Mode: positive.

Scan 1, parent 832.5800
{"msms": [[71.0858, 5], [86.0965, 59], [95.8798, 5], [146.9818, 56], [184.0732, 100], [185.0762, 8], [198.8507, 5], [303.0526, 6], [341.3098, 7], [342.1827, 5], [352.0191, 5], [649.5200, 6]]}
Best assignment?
Likely formula C48H82NO8P ([M+H]+, ion C48H83NO8P+). Class: Glycerophospholipids. A better scan would help confirm this. Retention 8.2 min.
Peak formulas, by exact mass: m/z 71.0858 C5H11+ | m/z 86.0965 C5H12N+ | m/z 184.0732 C5H15NO4P+ | m/z 342.1827 C17H29NO4P+ | m/z 649.5200 C43H69O4+

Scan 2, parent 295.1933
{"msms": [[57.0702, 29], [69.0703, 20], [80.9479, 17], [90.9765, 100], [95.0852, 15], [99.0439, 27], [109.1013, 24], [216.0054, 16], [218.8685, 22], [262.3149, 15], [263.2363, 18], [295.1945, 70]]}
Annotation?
Tentative composition C14H31O4S+. Retention 8.3 min.

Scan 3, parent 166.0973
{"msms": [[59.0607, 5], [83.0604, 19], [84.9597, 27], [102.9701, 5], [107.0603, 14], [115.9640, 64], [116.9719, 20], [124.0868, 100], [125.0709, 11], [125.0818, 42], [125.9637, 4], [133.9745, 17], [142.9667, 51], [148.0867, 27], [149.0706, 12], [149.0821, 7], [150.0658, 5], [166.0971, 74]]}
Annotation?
Tentative composition C8H12N3O+. Retention 8.3 min.

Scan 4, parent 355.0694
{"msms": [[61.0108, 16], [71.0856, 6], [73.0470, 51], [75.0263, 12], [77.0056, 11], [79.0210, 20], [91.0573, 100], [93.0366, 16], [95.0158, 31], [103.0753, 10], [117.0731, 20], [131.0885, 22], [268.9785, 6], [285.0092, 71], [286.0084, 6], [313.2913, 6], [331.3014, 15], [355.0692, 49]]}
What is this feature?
Small ions: 103.0753 C5H11O2+, 71.0856 C5H11+. Retention 8.3 min.

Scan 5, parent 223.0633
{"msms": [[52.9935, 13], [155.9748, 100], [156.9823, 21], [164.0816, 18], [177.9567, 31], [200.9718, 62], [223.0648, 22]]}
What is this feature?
Likely inorganic or metal-containing ion. Retention 8.3 min.

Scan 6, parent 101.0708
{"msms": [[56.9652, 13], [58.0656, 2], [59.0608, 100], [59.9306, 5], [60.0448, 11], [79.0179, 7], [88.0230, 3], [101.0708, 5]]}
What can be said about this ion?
Likely formula C4H8N2O ([M+H]+, ion C4H9N2O+). Retention 8.3 min.
Ranked candidates for C4H8N2O [M+H]+: N-(1-aminoethenyl)acetamide, C=C(N)NC(C)=O 0.19 | N-(methyliminomethyl)acetamide, CN=CNC(C)=O 0.07 | not listed 0.74
Peak formulas, by exact mass: m/z 59.0608 C2H7N2+ (C2H2O lost) | m/z 60.0448 C2H6NO+ (C2H3N lost) | m/z 101.0708 C4H9N2O+ (precursor)

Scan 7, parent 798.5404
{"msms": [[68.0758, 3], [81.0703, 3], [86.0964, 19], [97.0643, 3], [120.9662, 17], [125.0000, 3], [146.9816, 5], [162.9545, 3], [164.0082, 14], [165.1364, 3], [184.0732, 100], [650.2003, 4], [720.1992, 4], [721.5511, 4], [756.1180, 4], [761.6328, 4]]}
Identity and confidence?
Likely formula C42H82NO8P ([M+K]+, ion C42H82KNO8P+). Class: Glycerophospholipids. A better scan would help confirm this. Retention 8.3 min.
Peak formulas, by exact mass: m/z 86.0964 C5H12N+

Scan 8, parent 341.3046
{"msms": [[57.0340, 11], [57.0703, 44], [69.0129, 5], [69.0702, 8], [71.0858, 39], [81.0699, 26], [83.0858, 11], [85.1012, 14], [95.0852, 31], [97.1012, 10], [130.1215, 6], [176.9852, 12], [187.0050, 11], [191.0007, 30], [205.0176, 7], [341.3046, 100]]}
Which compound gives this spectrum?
Likely the lipid MG 18:0 (C21H42O4, [M+H-H2O]+). Retention 8.3 min.
Peak formulas, by exact mass: m/z 57.0340 C3H5O+ | m/z 57.0703 C4H9+ | m/z 69.0702 C5H9+ | m/z 71.0858 C5H11+ | m/z 81.0699 C6H9+ | m/z 83.0858 C6H11+ | m/z 85.1012 C6H13+ | m/z 95.0852 C7H11+ | m/z 97.1012 C7H13+ | m/z 341.3046 C21H41O3+ (precursor)

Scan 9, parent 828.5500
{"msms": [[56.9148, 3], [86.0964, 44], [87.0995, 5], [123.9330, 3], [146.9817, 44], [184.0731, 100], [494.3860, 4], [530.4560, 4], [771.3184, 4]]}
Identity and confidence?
Likely the lipid PC 40:9 (C48H78NO8P, [M+H]+). Retention 8.3 min.
Peak formulas, by exact mass: m/z 86.0964 C5H12N+ | m/z 184.0731 C5H15NO4P+ | m/z 530.4560 C34H60NO3+

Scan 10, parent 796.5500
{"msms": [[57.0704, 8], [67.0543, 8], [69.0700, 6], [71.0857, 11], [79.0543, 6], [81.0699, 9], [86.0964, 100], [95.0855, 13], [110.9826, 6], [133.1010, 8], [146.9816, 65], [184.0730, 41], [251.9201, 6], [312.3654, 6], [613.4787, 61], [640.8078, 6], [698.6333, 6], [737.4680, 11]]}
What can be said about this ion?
Tentative composition C44H79NO9P+. A better scan would help confirm this. Retention 8.3 min.
Peak formulas, by exact mass: m/z 57.0704 C4H9+ | m/z 67.0543 C5H7+ | m/z 69.0700 C5H9+ | m/z 71.0857 C5H11+ | m/z 79.0543 C6H7+ | m/z 81.0699 C6H9+ | m/z 86.0964 C5H12N+ | m/z 95.0855 C7H11+ | m/z 133.1010 C10H13+ | m/z 184.0730 C5H15NO4P+ | m/z 613.4787 C32H70O8P+

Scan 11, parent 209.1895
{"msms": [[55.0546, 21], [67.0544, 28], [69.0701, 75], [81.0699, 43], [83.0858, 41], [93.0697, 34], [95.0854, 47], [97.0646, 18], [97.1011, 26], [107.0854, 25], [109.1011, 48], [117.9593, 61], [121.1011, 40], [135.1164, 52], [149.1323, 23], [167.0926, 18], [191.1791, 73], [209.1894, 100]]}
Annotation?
Likely formula C14H26O2 ([M+H-H2O]+, ion C14H25O+). Class: Fatty Acyls. Retention 8.4 min.
Peak formulas, by exact mass: m/z 55.0546 C4H7+ | m/z 67.0544 C5H7+ | m/z 69.0701 C5H9+ | m/z 81.0699 C6H9+ | m/z 83.0858 C6H11+ | m/z 93.0697 C7H9+ | m/z 95.0854 C7H11+ | m/z 97.0646 C6H9O+ | m/z 97.1011 C7H13+ | m/z 107.0854 C8H11+ | m/z 109.1011 C8H13+ | m/z 121.1011 C9H13+ (C5H12O lost) | m/z 135.1164 C10H15+ (C4H10O lost) | m/z 149.1323 C11H17+ (C3H8O lost) | m/z 191.1791 C14H23+ (H2O lost) | m/z 209.1894 C14H25O+ (precursor)

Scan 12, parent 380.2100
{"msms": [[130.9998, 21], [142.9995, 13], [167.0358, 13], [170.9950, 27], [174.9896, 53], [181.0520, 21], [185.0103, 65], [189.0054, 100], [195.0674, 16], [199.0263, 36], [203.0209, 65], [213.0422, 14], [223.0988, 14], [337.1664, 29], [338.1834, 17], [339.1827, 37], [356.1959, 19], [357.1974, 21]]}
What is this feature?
Likely metal adduct ion. Retention 8.4 min.

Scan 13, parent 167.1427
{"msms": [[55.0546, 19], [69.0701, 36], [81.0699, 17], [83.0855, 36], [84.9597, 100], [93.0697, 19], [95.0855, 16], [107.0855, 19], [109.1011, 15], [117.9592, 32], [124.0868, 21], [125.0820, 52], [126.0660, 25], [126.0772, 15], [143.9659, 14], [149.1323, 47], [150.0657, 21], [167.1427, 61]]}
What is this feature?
Composition C11H19O+; not identified further. Retention 8.4 min.

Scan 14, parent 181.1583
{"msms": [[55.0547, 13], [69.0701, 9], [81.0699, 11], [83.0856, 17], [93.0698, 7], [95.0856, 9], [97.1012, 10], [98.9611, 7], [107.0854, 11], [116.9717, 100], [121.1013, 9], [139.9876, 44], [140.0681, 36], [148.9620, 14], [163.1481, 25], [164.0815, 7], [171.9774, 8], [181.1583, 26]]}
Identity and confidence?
Composition C12H21O+; not identified further. A better scan would help confirm this. Some main peaks are unassigned, so the spectrum may be mixed. Retention 8.4 min.

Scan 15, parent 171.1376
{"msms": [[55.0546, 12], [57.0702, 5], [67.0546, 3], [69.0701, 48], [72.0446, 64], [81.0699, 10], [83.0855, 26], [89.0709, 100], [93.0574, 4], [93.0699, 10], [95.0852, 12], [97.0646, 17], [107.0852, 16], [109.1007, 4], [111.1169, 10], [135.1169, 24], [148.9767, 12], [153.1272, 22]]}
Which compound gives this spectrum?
Likely formula C10H18O2 ([M+H]+, ion C10H19O2+). Retention 8.4 min.
Ranked candidates for C10H18O2 [M+H]+: 3-hexenyl butyrate, CCC=CCCOC(=O)CCC 0.24 | delta-Decalactone, CCCCCC1CCCC(=O)O1 0.10 | Citronellic acid, CC(C)=CCCC(C)CC(=O)O 0.06 | 3Z-Hexenyl isobutyrate, CCC=CCCOC(=O)C(C)C 0.04 | not listed 0.56
Peak formulas, by exact mass: m/z 55.0546 C4H7+ | m/z 57.0702 C4H9+ | m/z 69.0701 C5H9+ | m/z 81.0699 C6H9+ (C4H10O2 lost) | m/z 83.0855 C6H11+ (C4H8O2 lost) | m/z 93.0699 C7H9+ (C3H10O2 lost) | m/z 95.0852 C7H11+ (C3H8O2 lost) | m/z 97.0646 C6H9O+ (C4H10O lost) | m/z 107.0852 C8H11+ (C2H8O2 lost) | m/z 111.1169 C8H15+ (C2H4O2 lost) | m/z 135.1169 C10H15+ (2 H2O lost) | m/z 153.1272 C10H17O+ (H2O lost)

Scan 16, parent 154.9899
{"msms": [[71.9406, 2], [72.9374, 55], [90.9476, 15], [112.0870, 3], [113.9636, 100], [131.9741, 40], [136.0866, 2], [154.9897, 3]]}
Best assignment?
Likely inorganic or metal-containing ion. Retention 8.4 min.

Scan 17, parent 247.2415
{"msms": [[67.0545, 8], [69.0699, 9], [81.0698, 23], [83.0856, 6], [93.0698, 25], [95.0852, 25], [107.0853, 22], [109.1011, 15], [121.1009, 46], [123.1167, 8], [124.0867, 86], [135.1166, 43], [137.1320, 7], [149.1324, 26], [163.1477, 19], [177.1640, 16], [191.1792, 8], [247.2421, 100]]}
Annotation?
Composition C18H31+; not identified further. Retention 8.4 min.
Ranked candidates: octadeca-7,9,12-trien-6-ol, CCCCCC=CCC=CC=CC(O)CCCCC as [M+H-H2O]+ 0.16 | octadeca-9,12,15-trien-8-ol, CCC=CCC=CCC=CC(O)CCCCCCC as [M+H-H2O]+ 0.08 | octadeca-3,6,9,12-tetraene, CCC=CCC=CCC=CCC=CCCCCC as [M+H]+ 0.06 | not listed 0.70
Peak formulas, by exact mass: m/z 67.0545 C5H7+ | m/z 69.0699 C5H9+ | m/z 81.0698 C6H9+ | m/z 83.0856 C6H11+ | m/z 93.0698 C7H9+ | m/z 95.0852 C7H11+ | m/z 107.0853 C8H11+ | m/z 109.1011 C8H13+ | m/z 121.1009 C9H13+ | m/z 123.1167 C9H15+ | m/z 135.1166 C10H15+ | m/z 137.1320 C10H17+ | m/z 149.1324 C11H17+ (C7H14 lost) | m/z 163.1477 C12H19+ (C6H12 lost) | m/z 177.1640 C13H21+ (C5H10 lost) | m/z 191.1792 C14H23+ (C4H8 lost) | m/z 247.2421 C18H31+ (precursor)

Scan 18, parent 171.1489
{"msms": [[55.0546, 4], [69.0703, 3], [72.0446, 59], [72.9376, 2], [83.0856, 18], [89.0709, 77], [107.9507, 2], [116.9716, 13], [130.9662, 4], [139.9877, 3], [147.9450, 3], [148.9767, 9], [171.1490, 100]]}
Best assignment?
Tentatively 3-Cyclohexyl-1,1-dimethylurea, CN(C)C(=O)NC1CCCCC1 (C9H18N2O, [M+H]+). Retention 8.4 min.
Ranked candidates for C9H18N2O [M+H]+: 3-Cyclohexyl-1,1-dimethylurea, CN(C)C(=O)NC1CCCCC1 0.58 | not listed 0.42
Peak formulas, by exact mass: m/z 55.0546 C4H7+ | m/z 72.0446 C3H6NO+ (C6H13N lost) | m/z 83.0856 C6H11+ (C3H8N2O lost) | m/z 89.0709 C3H9N2O+ (C6H10 lost) | m/z 171.1490 C9H19N2O+ (precursor)

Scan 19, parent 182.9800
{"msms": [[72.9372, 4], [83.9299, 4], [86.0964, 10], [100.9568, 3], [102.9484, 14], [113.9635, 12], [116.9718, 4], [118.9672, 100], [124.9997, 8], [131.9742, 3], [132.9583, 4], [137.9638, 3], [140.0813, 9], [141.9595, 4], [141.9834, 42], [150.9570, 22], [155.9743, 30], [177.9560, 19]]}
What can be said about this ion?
Likely inorganic or metal-containing ion. Retention 8.4 min.

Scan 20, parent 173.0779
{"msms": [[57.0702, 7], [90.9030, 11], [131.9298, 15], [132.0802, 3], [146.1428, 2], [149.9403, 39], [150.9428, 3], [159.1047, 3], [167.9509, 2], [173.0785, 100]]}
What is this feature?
Likely inorganic or metal-containing ion. Retention 8.5 min.

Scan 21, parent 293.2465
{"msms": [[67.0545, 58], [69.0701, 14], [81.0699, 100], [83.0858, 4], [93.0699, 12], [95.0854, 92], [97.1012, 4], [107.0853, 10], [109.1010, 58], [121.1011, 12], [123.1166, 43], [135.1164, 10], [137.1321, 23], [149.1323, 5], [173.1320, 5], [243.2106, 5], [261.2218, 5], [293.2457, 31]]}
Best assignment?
Likely the lipid FA 18:3 methyl ester (C19H32O2, [M+H]+). Retention 8.5 min.
Peak formulas, by exact mass: m/z 67.0545 C5H7+ | m/z 69.0701 C5H9+ | m/z 81.0699 C6H9+ | m/z 83.0858 C6H11+ | m/z 93.0699 C7H9+ | m/z 95.0854 C7H11+ | m/z 107.0853 C8H11+ | m/z 109.1010 C8H13+ | m/z 121.1011 C9H13+ | m/z 123.1166 C9H15+ | m/z 135.1164 C10H15+ | m/z 137.1321 C10H17+ | m/z 149.1323 C11H17+ | m/z 243.2106 C18H27+ (CH6O2 lost) | m/z 261.2218 C18H29O+ (CH4O lost) | m/z 293.2457 C19H33O2+ (precursor)

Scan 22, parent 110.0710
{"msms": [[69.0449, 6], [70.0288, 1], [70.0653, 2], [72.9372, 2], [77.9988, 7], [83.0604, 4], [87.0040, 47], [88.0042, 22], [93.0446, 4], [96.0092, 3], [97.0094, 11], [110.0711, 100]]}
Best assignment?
Tentative composition C5H8N3+. The call may need more than this one scan. Retention 8.5 min.

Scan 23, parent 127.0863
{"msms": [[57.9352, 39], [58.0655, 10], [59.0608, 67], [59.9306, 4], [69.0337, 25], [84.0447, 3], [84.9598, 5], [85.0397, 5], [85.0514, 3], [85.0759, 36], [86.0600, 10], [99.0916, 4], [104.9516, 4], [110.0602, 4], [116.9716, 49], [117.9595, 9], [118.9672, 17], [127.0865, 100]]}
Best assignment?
Likely formula C6H10N2O ([M+H]+, ion C6H11N2O+). Retention 8.5 min.
Ranked candidates for C6H10N2O [M+H]+: 2,4-dimethyl-4,5-dihydro-1H-pyrimidin-6-one, CC1=NC(C)CC(=O)N1 0.41 | not listed 0.59
Peak formulas, by exact mass: m/z 58.0655 C3H8N+ (C3H3NO lost) | m/z 59.0608 C2H7N2+ (C4H4O lost) | m/z 69.0337 C4H5O+ (C2H6N2 lost) | m/z 84.0447 C4H6NO+ (C2H5N lost) | m/z 85.0397 C3H5N2O+ (C3H6 lost) | m/z 85.0759 C4H9N2+ (C2H2O lost) | m/z 86.0600 C4H8NO+ (C2H3N lost) | m/z 99.0916 C5H11N2+ (CO lost) | m/z 110.0602 C6H8NO+ (NH3 lost) | m/z 127.0865 C6H11N2O+ (precursor)

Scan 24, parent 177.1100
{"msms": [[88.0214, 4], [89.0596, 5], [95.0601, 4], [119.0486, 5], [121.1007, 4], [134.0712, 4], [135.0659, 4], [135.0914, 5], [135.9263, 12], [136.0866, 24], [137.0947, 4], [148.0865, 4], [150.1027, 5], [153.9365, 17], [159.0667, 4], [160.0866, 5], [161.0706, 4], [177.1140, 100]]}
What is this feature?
Small ions: 95.0601 C5H7N2+. Retention 8.5 min.

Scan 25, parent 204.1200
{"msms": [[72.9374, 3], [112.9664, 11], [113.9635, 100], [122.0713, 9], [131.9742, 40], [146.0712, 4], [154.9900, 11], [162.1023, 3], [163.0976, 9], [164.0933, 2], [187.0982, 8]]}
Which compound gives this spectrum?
No confident match or formula. Retention 8.5 min.

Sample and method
Species: Mus musculus
Instrument: Q Exactive
Preparation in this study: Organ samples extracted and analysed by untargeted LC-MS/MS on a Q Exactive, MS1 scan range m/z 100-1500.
Sample metadata: sex: female
Title: ABX 3D Mouse Plates 22-28
Repository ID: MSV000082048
